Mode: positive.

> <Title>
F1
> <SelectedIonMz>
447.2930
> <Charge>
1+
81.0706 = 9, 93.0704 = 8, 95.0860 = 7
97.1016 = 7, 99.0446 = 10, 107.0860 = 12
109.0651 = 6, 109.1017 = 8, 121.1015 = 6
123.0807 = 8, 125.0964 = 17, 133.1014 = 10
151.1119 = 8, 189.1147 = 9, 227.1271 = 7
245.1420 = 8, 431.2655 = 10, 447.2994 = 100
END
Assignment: Candidate ion formulas, none certain: C23H43O8+, score 0.13. Small ions: 133.1014 C10H13+, 123.0807 C8H11O+, 121.1015 C9H13+, 109.1017 C8H13+, 109.0651 C7H9O+, 107.0860 C8H11+, 99.0446 C5H7O2+, 97.1016 C7H13+, 95.0860 C7H11+, 93.0704 C7H9+, 81.0706 C6H9+. tR 221 s.

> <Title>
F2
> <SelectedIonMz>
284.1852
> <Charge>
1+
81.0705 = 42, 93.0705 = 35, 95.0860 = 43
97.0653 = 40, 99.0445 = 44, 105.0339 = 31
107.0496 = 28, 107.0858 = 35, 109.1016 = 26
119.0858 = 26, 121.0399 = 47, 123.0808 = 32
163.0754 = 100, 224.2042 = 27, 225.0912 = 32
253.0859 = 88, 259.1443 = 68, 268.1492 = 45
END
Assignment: C15H26NO4+; most likely C15H22O4 as [M+NH4]+. No structure assigned. tR 222 s.

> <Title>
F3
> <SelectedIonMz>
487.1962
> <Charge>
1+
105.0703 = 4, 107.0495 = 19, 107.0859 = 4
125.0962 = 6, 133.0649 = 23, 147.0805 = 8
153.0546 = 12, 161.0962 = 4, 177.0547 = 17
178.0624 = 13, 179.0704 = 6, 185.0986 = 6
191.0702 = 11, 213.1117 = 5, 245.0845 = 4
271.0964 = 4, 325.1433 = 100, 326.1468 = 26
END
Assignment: Neutral losses: C6H10O5 to 325.1433. Small ions: 107.0495 C7H7O+. tR 223 s.

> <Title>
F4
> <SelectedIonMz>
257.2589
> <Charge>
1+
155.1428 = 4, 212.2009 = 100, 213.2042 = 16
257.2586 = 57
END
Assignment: [M+H]+ of C15H32N2O, probably N-[3-(dimethylamino)propyl]decanamide, CCCCCCCCCC(=O)NCCCN(C)C. Likely class: Fatty Acyls. Estimated probability 0.79. tR 223 s.
Possible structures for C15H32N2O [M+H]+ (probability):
  N-[3-(dimethylamino)propyl]decanamide, CCCCCCCCCC(=O)NCCCN(C)C (0.79)
  none of these (0.21)
Fragment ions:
  212.2009 C13H26NO+ (loss of C2H7N)
  257.2586 precursor

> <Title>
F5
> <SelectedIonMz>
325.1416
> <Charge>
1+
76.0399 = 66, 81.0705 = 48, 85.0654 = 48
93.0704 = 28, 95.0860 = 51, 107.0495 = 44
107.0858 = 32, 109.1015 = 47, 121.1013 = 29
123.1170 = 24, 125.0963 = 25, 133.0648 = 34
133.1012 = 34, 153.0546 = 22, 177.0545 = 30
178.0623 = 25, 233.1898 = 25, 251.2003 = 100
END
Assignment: Best ion formula, uncertain: C20H21O4+. A better scan would help confirm this. Estimated probability 0.76. tR 224 s.
Fragment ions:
  81.0705 C6H9+
  85.0654 C5H9O+
  93.0704 C7H9+
  95.0860 C7H11+
  107.0495 C7H7O+
  107.0858 C8H11+
  109.1015 C8H13+
  121.1013 C9H13+
  123.1170 C9H15+
  133.0648 C9H9O+ (loss of C11H12O3)
  133.1012 C10H13+ (loss of C10H8O4)
  153.0546 C8H9O3+ (loss of C12H12O)
  177.0545 C10H9O3+ (loss of C10H12O)
  178.0623 C10H10O3+•

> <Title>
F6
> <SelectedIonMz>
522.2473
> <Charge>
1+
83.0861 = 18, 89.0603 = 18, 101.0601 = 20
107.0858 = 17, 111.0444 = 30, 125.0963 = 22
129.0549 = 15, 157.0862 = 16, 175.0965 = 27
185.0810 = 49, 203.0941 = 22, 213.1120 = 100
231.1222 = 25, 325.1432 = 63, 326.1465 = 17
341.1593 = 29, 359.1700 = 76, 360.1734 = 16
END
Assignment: Candidate ion formulas, none certain: C23H41NO10P+, score 0.15. Small ions: 157.0862 C8H13O3+, 129.0549 C6H9O3+, 111.0444 C6H7O2+, 107.0858 C8H11+, 101.0601 C5H9O2+, 89.0603 C4H9O2+, 83.0861 C6H11+. Often a marker: 89.0603 (polyethylene glycol unit); isomers are possible. tR 224 s.

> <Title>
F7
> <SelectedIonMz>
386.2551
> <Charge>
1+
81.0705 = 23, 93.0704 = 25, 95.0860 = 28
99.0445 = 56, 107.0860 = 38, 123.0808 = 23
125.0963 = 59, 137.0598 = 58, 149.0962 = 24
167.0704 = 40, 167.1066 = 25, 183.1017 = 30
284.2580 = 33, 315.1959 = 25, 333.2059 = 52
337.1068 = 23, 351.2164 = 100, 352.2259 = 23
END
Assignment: Candidate ion formulas, none certain: C20H36NO6+, score 0.37. Small ions: 123.0808 C8H11O+, 107.0860 C8H11+, 99.0445 C5H7O2+, 95.0860 C7H11+, 93.0704 C7H9+, 81.0705 C6H9+. tR 225 s.

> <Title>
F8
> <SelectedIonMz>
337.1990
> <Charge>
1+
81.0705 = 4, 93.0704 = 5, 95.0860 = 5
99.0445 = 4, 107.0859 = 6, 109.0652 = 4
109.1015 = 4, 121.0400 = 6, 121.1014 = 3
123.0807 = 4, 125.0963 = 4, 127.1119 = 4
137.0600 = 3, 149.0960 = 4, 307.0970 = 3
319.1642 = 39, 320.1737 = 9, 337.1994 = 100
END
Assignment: Candidate ion formulas, none certain: C15H33N2O2S2+, score 0.08. Neutral losses: NH3 to 320.1737. Small ions: 121.1014 C9H13+, 109.1015 C8H13+, 109.0652 C7H9O+, 107.0859 C8H11+, 99.0445 C5H7O2+, 95.0860 C7H11+, 93.0704 C7H9+, 81.0705 C6H9+. tR 225 s.

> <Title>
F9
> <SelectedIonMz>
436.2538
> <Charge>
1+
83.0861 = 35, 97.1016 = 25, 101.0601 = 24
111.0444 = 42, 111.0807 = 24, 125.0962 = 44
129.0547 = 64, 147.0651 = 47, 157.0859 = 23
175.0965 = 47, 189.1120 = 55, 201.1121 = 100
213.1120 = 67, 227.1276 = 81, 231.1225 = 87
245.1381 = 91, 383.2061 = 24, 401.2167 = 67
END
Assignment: Best ion formula, uncertain: C20H38NO9+. tR 226 s.
Fragment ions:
  83.0861 C6H11+
  97.1016 C7H13+
  101.0601 C5H9O2+
  111.0444 C6H7O2+
  111.0807 C7H11O+
  129.0547 C6H9O3+
  147.0651 C6H11O4+
  157.0859 C8H13O3+
  175.0965 C8H15O4+
  189.1120 C9H17O4+
  201.1121 C10H17O4+
  213.1120 C11H17O4+
  227.1276 C12H19O4+
  231.1225 C11H19O5+
  245.1381 C12H21O5+ (loss of C8H17NO4)
  383.2061 C20H31O7+ (loss of 2 H2O + NH3)
  401.2167 C20H33O8+ (loss of H2O + NH3)

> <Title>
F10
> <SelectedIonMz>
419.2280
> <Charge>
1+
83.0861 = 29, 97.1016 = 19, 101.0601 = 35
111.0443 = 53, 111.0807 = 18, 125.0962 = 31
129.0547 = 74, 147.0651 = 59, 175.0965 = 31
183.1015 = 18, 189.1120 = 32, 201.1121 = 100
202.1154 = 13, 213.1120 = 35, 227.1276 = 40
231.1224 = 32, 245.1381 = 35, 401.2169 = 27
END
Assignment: [M+H]+ of C20H34O9; a weak lead is (AA-BD)2 linear, O=C(O)CCCCC(=O)OCCCCOC(=O)CCCCC(=O)OCCCCO or something close to it. Estimated probability 0.56. tR 226 s.
Possible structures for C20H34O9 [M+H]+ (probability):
  (AA-BD)2 linear, O=C(O)CCCCC(=O)OCCCCOC(=O)CCCCC(=O)OCCCCO (0.30)
  none of these (0.70)
Fragment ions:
  83.0861 C6H11+
  97.1016 C7H13+
  101.0601 C5H9O2+
  111.0443 C6H7O2+
  111.0807 C7H11O+
  129.0547 C6H9O3+
  147.0651 C6H11O4+
  175.0965 C8H15O4+
  183.1015 C10H15O3+
  189.1120 C9H17O4+
  201.1121 C10H17O4+
  213.1120 C11H17O4+
  227.1276 C12H19O4+ (loss of C8H16O5)
  231.1224 C11H19O5+ (loss of C9H16O4)
  245.1381 C12H21O5+ (loss of C8H14O4)
  401.2169 C20H33O8+ (loss of H2O)

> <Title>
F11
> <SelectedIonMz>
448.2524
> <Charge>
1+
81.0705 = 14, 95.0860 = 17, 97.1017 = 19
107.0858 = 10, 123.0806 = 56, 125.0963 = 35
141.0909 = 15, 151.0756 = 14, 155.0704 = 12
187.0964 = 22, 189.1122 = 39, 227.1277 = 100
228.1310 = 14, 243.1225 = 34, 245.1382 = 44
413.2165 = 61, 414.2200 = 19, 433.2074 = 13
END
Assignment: Best ion formula, uncertain: C21H38NO9+. tR 227 s.
Fragment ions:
  81.0705 C6H9+
  95.0860 C7H11+
  97.1017 C7H13+
  107.0858 C8H11+
  123.0806 C8H11O+
  141.0909 C8H13O2+
  151.0756 C9H11O2+
  155.0704 C8H11O3+
  187.0964 C9H15O4+
  189.1122 C9H17O4+
  227.1277 C12H19O4+
  243.1225 C12H19O5+
  245.1382 C12H21O5+
  413.2165 C21H33O8+ (loss of H2O + NH3)

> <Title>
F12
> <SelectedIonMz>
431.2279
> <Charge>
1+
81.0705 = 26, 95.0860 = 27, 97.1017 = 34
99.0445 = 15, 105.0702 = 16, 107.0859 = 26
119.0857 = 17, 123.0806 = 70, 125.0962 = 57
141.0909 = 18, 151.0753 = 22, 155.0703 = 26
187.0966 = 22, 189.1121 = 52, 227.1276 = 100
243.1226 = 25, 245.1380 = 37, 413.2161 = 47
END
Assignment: Best ion formula, uncertain: C21H35O9+. tR 227 s.
Fragment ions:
  81.0705 C6H9+
  95.0860 C7H11+
  97.1017 C7H13+
  99.0445 C5H7O2+
  105.0702 C8H9+
  107.0859 C8H11+
  119.0857 C9H11+
  123.0806 C8H11O+
  141.0909 C8H13O2+
  151.0753 C9H11O2+
  155.0703 C8H11O3+
  187.0966 C9H15O4+
  189.1121 C9H17O4+
  227.1276 C12H19O4+
  243.1226 C12H19O5+ (loss of C9H16O4)
  245.1380 C12H21O5+ (loss of C9H14O4)
  413.2161 C21H33O8+ (loss of H2O)

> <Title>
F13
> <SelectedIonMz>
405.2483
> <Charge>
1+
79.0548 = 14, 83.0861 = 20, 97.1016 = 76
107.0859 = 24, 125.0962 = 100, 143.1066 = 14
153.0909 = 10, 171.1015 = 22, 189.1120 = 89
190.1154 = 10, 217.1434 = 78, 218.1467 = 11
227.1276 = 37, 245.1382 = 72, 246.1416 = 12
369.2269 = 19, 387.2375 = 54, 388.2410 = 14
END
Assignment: Best ion formula, uncertain: C20H37O8+. tR 228 s.
Fragment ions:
  79.0548 C6H7+
  83.0861 C6H11+
  97.1016 C7H13+
  107.0859 C8H11+
  143.1066 C8H15O2+
  153.0909 C9H13O2+
  171.1015 C9H15O3+
  189.1120 C9H17O4+
  217.1434 C11H21O4+ (loss of C9H16O4)
  227.1276 C12H19O4+ (loss of C8H18O4)
  245.1382 C12H21O5+ (loss of C8H16O3)
  369.2269 C20H33O6+ (loss of 2 H2O)
  387.2375 C20H35O7+ (loss of H2O)

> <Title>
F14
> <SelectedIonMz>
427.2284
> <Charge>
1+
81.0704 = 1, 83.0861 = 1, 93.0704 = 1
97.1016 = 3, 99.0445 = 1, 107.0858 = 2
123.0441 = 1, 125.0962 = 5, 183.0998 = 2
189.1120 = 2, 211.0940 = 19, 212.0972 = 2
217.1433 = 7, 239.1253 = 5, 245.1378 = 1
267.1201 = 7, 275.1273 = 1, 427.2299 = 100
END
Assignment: Best ion formula, uncertain: C20H36NaO8+. tR 228 s.
Fragment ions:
  81.0704 C6H9+
  83.0861 C6H11+
  93.0704 C7H9+
  97.1016 C7H13+
  99.0445 C5H7O2+
  107.0858 C8H11+
  123.0441 C7H7O2+
  183.0998 C8H16NaO3+
  189.1120 C9H17O4+
  211.0940 C9H16NaO4+
  217.1433 C11H21O4+
  239.1253 C11H20NaO4+ (loss of C9H16O4)
  267.1201 C12H20NaO5+ (loss of C8H16O3)
  427.2299 precursor

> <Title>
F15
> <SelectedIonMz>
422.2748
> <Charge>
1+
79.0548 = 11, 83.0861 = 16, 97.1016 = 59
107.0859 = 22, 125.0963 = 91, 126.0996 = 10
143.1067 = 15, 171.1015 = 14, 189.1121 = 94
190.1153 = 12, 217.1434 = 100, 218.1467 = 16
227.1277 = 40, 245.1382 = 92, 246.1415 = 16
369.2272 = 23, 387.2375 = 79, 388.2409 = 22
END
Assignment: Best ion formula, uncertain: C20H40NO8+. tR 228 s.
Fragment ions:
  79.0548 C6H7+
  83.0861 C6H11+
  97.1016 C7H13+
  107.0859 C8H11+
  143.1067 C8H15O2+
  171.1015 C9H15O3+
  189.1121 C9H17O4+
  217.1434 C11H21O4+
  227.1277 C12H19O4+ (loss of C8H21NO4)
  245.1382 C12H21O5+ (loss of C8H19NO3)
  369.2272 C20H33O6+ (loss of 2 H2O + NH3)
  387.2375 C20H35O7+ (loss of H2O + NH3)

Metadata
Sample origin: Homo sapiens
MS platform: Q Exactive
Preparation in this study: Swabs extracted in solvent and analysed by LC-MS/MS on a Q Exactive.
Run details: area: left; material: skin swab
Data set: MS Group 3 through 3
